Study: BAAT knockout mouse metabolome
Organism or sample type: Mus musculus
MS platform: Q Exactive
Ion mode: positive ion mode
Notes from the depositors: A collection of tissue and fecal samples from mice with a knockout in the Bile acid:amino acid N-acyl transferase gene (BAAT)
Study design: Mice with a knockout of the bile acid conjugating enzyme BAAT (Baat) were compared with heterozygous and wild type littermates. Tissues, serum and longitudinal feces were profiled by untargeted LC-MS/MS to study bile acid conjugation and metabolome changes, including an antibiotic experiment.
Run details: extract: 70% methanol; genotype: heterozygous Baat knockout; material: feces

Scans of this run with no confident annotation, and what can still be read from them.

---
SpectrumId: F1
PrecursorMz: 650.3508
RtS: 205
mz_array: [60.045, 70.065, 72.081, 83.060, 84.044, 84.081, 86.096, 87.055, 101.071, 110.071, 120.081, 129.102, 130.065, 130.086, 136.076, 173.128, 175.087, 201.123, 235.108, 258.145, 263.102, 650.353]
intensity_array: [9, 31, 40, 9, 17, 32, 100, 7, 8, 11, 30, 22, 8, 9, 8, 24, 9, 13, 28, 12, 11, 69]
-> Low-mass fragments fit 173.128 C8H17N2O2+, 136.076 C8H10NO+, 130.086 C6H12NO2+, 130.065 C9H8N+, 129.102 C6H13N2O+, 120.081 C8H10N+, 110.071 C5H8N3+, 101.071 C4H9N2O+, 87.055 C3H7N2O+, 86.096 C5H12N+, 84.081 C5H10N+, 84.044 C4H6NO+, 83.060 C4H7N2+, 72.081 C4H10N+, 70.065 C4H8N+, 60.045 C2H6NO+. Formula: undetermined. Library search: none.

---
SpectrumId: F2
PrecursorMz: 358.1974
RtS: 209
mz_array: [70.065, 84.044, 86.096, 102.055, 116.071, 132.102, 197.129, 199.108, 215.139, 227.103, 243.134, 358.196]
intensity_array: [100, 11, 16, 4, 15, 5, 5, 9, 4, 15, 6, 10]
assignment: ["C4H8N+", "C4H6NO+", "C5H12N+", "C4H8NO2+", "C5H10NO2+", "C6H14NO2+", "C10H17N2O2+", "C9H15N2O3+", "C10H19N2O3+", "C10H15N2O4+", "C11H19N2O4+", "C16H28N3O6+ precursor"]
-> Tentatively Ile-Glu-Pro, CCC(C)C(N)C(=O)NC(CCC(=O)O)C(=O)N1CCCC1C(=O)O or a related isomer (C16H27N3O6, [M+H]+). Likely class: Carboxylic acids and derivatives.
Possible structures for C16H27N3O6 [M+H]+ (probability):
9% Glu-Leu-Pro, CC(C)CC(NC(=O)C(N)CCC(=O)O)C(=O)N1CCCC1C(=O)O
5% Ile-Glu-Pro, CCC(C)C(N)C(=O)NC(CCC(=O)O)C(=O)N1CCCC1C(=O)O
4% Leu-Glu-Pro, CC(C)CC(N)C(=O)NC(CCC(=O)O)C(=O)N1CCCC1C(=O)O
3% Glu-Ile-Pro, CCC(C)C(NC(=O)C(N)CCC(=O)O)C(=O)N1CCCC1C(=O)O
79% something else

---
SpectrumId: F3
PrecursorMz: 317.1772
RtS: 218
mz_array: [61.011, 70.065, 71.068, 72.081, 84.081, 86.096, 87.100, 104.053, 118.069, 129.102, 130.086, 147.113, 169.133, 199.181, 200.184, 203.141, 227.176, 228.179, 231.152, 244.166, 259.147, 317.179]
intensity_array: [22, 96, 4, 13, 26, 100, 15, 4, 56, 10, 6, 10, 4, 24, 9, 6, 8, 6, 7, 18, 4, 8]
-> Low-mass fragments fit 86.096 C5H12N+, 84.081 C5H10N+, 72.081 C4H10N+, 70.065 C4H8N+. Formula: undetermined. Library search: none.

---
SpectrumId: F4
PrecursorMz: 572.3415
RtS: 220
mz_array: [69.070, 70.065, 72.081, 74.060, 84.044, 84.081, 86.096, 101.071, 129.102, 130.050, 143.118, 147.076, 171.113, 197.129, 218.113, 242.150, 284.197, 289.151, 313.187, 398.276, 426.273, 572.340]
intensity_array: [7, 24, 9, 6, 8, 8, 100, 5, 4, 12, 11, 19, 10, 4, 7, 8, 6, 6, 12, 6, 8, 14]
assignment: ["C5H9+", "C4H8N+", "C4H10N+", "C3H8NO+", "C4H6NO+", "C5H10N+", "C5H12N+", "C4H9N2O+", "C6H13N2O+", "C5H8NO3+", "C7H15N2O+", "C5H11N2O3+", "C8H15N2O2+", "C10H17N2O2+", "C8H16N3O4+", "C11H20N3O3+", "C14H26N3O3+", "C11H21N4O5+", null, null, null, "C25H46N7O8+ precursor"]
-> Best ion formula, uncertain: C25H46N7O8+.

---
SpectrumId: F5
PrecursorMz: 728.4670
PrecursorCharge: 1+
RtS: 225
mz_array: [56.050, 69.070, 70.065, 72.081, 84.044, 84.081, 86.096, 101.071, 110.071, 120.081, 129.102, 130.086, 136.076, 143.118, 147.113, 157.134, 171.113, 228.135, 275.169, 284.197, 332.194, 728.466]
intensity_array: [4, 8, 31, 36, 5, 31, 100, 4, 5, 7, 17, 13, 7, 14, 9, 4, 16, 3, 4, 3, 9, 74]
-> Low-mass fragments fit 171.113 C8H15N2O2+, 147.113 C6H15N2O2+, 143.118 C7H15N2O+, 136.076 C8H10NO+, 130.086 C6H12NO2+, 129.102 C6H13N2O+, 120.081 C8H10N+, 110.071 C5H8N3+, 86.096 C5H12N+, 84.081 C5H10N+, 72.081 C4H10N+, 70.065 C4H8N+, 69.070 C5H9+. Formula: undetermined. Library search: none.

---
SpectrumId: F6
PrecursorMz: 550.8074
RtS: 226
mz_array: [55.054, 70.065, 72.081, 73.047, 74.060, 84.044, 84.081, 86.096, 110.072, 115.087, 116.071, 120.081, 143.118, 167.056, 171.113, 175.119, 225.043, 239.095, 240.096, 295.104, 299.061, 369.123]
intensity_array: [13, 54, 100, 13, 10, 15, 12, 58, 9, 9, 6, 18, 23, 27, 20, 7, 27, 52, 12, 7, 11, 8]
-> Low-mass fragments fit 171.113 C8H15N2O2+, 143.118 C7H15N2O+, 120.081 C8H10N+, 116.071 C5H10NO2+, 115.087 C5H11N2O+, 86.096 C5H12N+, 84.081 C5H10N+, 84.044 C4H6NO+, 74.060 C3H8NO+, 72.081 C4H10N+, 70.065 C4H8N+, 55.054 C4H7+. Formula: undetermined. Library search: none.

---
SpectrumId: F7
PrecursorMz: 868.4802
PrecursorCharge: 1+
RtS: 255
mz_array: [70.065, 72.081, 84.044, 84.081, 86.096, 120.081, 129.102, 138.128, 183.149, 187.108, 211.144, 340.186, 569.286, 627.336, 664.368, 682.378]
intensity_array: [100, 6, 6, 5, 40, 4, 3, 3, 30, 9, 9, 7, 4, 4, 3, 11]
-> Low-mass fragments fit 86.096 C5H12N+, 84.044 C4H6NO+, 72.081 C4H10N+, 70.065 C4H8N+. Formula: undetermined. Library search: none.

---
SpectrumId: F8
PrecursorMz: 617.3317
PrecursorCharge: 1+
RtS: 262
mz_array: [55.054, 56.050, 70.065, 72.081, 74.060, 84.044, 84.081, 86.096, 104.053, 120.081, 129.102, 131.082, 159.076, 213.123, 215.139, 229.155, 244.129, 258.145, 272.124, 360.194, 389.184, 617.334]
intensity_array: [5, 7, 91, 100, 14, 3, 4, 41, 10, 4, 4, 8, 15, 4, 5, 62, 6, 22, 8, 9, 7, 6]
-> Low-mass fragments fit 159.076 C6H11N2O3+, 131.082 C5H11N2O2+, 86.096 C5H12N+, 74.060 C3H8NO+, 72.081 C4H10N+, 70.065 C4H8N+, 56.050 C3H6N+, 55.054 C4H7+. Formula: undetermined. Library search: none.

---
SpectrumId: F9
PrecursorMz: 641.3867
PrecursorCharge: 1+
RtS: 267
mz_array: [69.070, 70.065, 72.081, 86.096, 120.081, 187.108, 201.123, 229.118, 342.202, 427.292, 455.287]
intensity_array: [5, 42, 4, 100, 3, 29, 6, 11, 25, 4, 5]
assignment: ["C5H9+", "C4H8N+", null, "C5H12N+", null, "C8H15N2O3+", "C9H17N2O3+", "C10H17N2O4+", "C16H28N3O5+", null, "C22H39N4O6+"]
-> Ion C30H53N6O9+, likely [M+H]+ of C30H52N6O9; structure open. This scan alone may not settle the call.

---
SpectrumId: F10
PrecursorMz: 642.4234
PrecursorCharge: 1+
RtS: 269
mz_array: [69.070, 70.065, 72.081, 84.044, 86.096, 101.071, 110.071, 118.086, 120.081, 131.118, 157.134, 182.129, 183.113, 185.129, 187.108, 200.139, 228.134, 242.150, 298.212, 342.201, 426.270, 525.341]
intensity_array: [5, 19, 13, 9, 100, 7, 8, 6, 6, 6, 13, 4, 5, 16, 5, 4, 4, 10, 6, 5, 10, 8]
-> Low-mass fragments fit 157.134 C8H17N2O+, 131.118 C6H15N2O+, 120.081 C8H10N+, 118.086 C5H12NO2+, 110.071 C5H8N3+, 101.071 C4H9N2O+, 86.096 C5H12N+, 84.044 C4H6NO+, 72.081 C4H10N+, 70.065 C4H8N+. Formula: undetermined. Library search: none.

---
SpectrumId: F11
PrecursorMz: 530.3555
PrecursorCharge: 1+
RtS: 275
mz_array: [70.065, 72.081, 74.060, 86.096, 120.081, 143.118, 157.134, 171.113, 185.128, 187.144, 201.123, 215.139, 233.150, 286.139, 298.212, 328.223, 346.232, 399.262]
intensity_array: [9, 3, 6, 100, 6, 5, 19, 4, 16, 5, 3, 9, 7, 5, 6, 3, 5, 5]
assignment: ["C4H8N+", null, "C3H8NO+", "C5H12N+", "C8H10N+", "C7H15N2O+", "C8H17N2O+", null, "C9H17N2O2+", "C9H19N2O2+", null, "C10H19N2O3+", "C10H21N2O4+", "C12H20N3O5+", "C15H28N3O3+", null, "C16H32N3O5+", null]
-> Ion C25H48N5O7+, likely [M+H]+ of C25H47N5O7; structure open. Likely class: Carboxylic acids and derivatives.

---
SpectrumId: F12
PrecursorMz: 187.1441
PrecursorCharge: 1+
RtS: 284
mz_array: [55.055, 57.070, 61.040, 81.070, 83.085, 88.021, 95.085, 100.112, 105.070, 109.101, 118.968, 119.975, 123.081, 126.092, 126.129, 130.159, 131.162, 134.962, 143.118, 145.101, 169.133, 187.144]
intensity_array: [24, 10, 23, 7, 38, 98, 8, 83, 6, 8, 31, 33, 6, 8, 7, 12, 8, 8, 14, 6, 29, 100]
assignment: ["C4H7+", "C4H9+", null, "C6H9+", "C6H11+", null, "C7H11+", "C6H14N+", "C8H9+", "C8H13+", null, null, "C8H11O+", "C7H12NO+", "C8H16N+", null, null, null, "C7H15N2O+", null, "C9H17N2O+", "C9H19N2O2+ precursor"]
-> Ion C9H19N2O2+, likely [M+H]+ of C9H18N2O2; structure open.
Possible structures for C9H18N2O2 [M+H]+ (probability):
11% Capuride, CCC(C)C(CC)C(=O)NC(N)=O
89% something else

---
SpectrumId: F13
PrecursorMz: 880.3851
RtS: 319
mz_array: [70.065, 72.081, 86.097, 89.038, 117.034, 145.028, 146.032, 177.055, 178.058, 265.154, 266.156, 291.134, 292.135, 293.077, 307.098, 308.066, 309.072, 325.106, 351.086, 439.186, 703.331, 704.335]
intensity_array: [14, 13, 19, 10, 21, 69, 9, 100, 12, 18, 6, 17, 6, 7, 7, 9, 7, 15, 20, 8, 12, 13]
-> Ion C48H55N4O12+, likely [M+H]+ of C48H54N4O12; structure open. The selected precursor is its M+1 isotope peak.

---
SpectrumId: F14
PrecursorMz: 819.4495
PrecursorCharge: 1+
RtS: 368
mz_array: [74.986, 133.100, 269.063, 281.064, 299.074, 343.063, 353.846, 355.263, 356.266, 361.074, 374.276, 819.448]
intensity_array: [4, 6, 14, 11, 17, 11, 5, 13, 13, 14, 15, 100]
assignment: [null, "C10H13+", "C10H14NaO7+", "C11H14NaO7+", "C11H16NaO8+", "C12H16NaO10+", null, "C24H35O2+", null, "C12H18NaO11+", null, "C42H68NaO14+ precursor"]
-> Ion C42H68NaO14+, likely [M+Na]+ of C42H68O14; structure open.
Possible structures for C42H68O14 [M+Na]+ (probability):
42% Soyasaponin III, CC1(C)CC(O)C2(C)CCC3(C)C(=CCC4C5(C)CCC(OC6OC(C(=O)O)C(O)C(O)C6OC6OC(CO)C(O)C(O)C6O)C(C)(CO)C5CCC43C)C2C1
10% CC1(C)CC2C3=CCC4C5(C)CCC(OC6OC(C(=O)O)C(O)C(O)C6OC6OC(CO)C(O)C(O)C6O)C(C)(CO)C5CCC4(C)C3(C)CCC2(C)CC1O
3% CC1(C)CCC2(CO)C(O)CC3(C)C(=CCC4C5(C)CCC(OC6OC(C(=O)O)C(O)C(O)C6OC6OC(CO)C(O)C(O)C6O)C(C)(C)C5CCC43C)C2C1
45% something else

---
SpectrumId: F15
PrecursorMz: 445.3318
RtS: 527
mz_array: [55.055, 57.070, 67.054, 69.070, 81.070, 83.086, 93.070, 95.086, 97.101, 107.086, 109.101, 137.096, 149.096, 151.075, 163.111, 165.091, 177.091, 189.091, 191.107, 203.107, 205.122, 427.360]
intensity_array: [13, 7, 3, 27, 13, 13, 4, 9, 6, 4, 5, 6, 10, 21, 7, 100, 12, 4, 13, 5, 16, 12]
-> Ranked ion formulas (unconfirmed): C28H45O4+ 0.86. If C28H45O4+: assigned ions: 205.122 C13H17O2+, 203.107 C13H15O2+, 191.107 C12H15O2+, 177.091 C11H13O2+, 165.091 C10H13O2+, 163.111 C11H15O+, 151.075 C9H11O2+, 149.096 C10H13O+, 137.096 C9H13O+, 109.101 C8H13+, 97.101 C7H13+, 95.086 C7H11+, 83.086 C6H11+, 81.070 C6H9+, 69.070 C5H9+, 57.070 C4H9+, 55.055 C4H7+. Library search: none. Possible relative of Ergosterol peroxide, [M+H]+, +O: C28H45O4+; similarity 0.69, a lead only.

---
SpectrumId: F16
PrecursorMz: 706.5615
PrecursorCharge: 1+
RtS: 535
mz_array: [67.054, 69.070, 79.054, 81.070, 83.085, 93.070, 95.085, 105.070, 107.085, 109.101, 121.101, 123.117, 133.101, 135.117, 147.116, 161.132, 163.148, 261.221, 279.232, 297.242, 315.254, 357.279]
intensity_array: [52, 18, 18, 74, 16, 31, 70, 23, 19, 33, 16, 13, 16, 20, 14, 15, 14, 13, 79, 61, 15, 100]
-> Ranked ion formulas (unconfirmed): C42H76NO7+ 0.88. If right, neutral C42H75NO7, [M+H]+. If C42H76NO7+: fragment formulas: 357.279 C24H37O2+, 315.254 C18H35O4+, 297.242 C18H33O3+, 279.232 C18H31O2+, 261.221 C18H29O+, 163.148 C12H19+, 161.132 C12H17+, 147.116 C11H15+, 135.117 C10H15+, 133.101 C10H13+, 123.117 C9H15+, 121.101 C9H13+, 109.101 C8H13+, 107.085 C8H11+, 105.070 C8H9+, 95.085 C7H11+, 93.070 C7H9+, 83.085 C6H11+, 81.070 C6H9+, 79.054 C6H7+, 69.070 C5H9+, 67.054 C5H7+. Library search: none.
